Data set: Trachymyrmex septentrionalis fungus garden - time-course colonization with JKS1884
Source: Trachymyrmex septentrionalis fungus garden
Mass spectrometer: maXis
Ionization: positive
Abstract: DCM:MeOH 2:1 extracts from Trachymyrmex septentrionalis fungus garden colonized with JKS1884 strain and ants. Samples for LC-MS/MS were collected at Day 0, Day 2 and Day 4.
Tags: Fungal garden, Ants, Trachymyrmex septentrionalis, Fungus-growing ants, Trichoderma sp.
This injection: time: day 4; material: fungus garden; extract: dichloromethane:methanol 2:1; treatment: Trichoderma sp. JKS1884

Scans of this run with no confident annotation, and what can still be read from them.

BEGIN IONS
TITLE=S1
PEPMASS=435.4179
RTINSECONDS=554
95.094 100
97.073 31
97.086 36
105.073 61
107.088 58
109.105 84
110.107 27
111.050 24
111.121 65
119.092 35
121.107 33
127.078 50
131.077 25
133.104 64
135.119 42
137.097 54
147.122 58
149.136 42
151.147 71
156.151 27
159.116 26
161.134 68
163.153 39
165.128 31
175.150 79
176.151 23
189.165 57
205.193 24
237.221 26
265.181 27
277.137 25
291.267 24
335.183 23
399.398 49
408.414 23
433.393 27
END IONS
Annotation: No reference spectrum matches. Formula: undetermined. Precursor loses 2 H2O to 399.398. By mass alone: 161.134 C12H17+, 137.097 C9H13O+.

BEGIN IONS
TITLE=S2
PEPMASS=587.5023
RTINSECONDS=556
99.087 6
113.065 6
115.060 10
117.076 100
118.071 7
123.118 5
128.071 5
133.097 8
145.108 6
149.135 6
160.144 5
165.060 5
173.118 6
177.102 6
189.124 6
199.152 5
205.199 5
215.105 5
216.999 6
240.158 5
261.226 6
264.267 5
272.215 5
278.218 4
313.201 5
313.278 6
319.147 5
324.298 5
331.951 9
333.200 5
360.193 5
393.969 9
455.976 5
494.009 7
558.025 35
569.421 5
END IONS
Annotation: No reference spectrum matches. Formula: undetermined. By mass alone: 133.097 C5H13N2O2+, 123.118 C9H15+.

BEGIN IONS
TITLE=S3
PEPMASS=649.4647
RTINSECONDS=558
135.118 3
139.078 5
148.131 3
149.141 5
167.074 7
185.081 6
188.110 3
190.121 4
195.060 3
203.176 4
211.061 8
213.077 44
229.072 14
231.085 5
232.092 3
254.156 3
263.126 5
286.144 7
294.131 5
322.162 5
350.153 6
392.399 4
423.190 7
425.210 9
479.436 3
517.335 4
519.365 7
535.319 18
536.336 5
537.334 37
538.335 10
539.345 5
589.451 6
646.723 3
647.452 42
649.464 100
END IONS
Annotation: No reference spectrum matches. Formula: undetermined. By mass alone: 149.141 C5H17N4O+, 135.118 C10H15+.

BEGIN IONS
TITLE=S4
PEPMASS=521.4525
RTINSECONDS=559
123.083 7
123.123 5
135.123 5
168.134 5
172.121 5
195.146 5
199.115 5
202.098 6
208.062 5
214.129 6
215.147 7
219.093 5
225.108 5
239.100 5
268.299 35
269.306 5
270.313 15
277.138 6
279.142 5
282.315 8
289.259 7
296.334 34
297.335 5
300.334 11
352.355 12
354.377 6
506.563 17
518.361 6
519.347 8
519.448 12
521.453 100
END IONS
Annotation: The ion is C31H62NaO4+. This ion alone may not settle the call.

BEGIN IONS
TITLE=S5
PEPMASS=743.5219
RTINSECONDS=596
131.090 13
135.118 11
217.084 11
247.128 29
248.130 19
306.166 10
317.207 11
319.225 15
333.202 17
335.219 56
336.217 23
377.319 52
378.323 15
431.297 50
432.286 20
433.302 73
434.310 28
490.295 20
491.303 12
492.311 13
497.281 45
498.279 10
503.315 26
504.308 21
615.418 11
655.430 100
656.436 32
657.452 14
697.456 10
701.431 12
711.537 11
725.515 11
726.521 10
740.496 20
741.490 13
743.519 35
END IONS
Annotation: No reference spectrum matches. Formula: undetermined. Precursor loses H2O to 725.515. By mass alone: 135.118 C10H15+.

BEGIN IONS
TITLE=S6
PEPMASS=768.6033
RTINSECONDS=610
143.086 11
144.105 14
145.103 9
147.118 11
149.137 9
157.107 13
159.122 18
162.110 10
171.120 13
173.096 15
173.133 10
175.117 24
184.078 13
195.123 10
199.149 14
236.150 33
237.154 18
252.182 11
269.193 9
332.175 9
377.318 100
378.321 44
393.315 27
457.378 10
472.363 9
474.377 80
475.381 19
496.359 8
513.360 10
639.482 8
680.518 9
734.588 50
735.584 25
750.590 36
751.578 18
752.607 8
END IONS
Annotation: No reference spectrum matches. Formula: undetermined. By mass alone: 173.133 C13H17+, 147.118 C11H15+, 143.086 C11H11+.
